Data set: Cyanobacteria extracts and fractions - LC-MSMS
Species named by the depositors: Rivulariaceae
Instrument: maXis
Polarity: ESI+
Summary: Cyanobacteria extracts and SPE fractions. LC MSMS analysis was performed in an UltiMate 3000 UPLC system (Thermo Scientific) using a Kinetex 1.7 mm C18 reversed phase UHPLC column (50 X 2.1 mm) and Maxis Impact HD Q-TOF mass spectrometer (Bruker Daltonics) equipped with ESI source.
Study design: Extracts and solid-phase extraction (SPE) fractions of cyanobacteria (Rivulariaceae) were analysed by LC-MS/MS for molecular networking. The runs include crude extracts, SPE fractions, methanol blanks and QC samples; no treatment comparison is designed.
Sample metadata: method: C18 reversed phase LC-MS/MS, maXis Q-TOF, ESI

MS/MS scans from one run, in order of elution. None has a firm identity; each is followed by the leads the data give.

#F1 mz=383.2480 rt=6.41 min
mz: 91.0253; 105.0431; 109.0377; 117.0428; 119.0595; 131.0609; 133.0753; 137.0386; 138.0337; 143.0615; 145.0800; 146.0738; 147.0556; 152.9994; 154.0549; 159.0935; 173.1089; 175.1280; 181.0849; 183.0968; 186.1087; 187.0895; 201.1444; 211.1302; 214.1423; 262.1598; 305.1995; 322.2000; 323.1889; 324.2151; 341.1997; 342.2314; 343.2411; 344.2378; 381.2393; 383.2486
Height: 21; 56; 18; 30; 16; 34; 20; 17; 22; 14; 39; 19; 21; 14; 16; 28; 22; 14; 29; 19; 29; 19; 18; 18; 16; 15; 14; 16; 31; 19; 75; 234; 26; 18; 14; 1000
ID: Neutral losses: C3H6 to 341.1997. Formula: undetermined. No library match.

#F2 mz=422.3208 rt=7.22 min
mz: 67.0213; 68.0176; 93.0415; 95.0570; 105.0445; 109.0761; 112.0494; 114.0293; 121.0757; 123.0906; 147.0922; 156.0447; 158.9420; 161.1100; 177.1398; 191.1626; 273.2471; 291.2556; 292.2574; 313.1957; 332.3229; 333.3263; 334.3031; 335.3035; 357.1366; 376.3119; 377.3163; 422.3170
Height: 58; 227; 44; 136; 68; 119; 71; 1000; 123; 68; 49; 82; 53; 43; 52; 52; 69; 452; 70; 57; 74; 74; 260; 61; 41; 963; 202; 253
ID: Neutral losses: CH2O2 to 376.3119. Formula: undetermined. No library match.

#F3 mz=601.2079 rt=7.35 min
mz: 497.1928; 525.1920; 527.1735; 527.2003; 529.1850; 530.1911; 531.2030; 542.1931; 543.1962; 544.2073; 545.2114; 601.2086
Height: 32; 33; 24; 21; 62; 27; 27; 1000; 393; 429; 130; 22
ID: Candidate ion formulas, none certain: C32H34NaO10+, score 0.24. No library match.

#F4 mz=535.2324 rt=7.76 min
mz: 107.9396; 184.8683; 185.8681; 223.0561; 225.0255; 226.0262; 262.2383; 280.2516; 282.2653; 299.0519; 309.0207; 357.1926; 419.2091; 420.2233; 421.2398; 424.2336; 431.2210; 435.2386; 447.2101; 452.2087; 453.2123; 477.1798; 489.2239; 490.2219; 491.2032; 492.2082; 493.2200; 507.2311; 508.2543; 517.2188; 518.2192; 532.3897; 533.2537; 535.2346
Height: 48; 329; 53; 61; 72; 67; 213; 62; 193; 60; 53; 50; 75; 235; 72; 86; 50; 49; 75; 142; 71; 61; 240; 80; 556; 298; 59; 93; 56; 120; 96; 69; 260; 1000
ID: Neutral losses: H2O to 517.2188, CO to 507.2311, C2H2O to 493.2200, CH2O2 to 489.2239. Formula: undetermined. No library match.
